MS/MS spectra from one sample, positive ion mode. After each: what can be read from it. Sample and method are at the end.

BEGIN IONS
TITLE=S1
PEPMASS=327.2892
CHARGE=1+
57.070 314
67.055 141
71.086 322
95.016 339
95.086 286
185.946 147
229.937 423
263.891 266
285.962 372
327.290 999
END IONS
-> Composition C20H39O3+; not identified further. A better scan would help confirm this. Eluted at 7.0 min.

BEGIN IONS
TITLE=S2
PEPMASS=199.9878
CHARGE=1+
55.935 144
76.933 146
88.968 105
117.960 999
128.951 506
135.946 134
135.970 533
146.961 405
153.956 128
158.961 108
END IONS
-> Reads as inorganic or metal-containing ion. Estimated probability 0.80. Eluted at 7.0 min.

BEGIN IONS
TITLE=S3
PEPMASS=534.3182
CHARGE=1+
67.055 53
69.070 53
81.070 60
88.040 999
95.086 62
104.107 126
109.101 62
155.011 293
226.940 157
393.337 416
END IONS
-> Formula candidates: C26H49NO8P+ 0.55. If right, neutral C26H48NO8P, [M+H]+. If C26H49NO8P+: main product ions: 393.337 C25H45O3+, 155.011 C3H8O5P+, 88.040 C3H6NO2+. Eluted at 7.0 min.

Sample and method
Sample origin: Mus musculus
Acquired on: Q Exactive
Sample metadata: method: reverse phase C18, positive ESI, Q Exactive; material: colon; extract: methanol-water (1:1)
Study: ABX 3D Mouse Plates 1-16
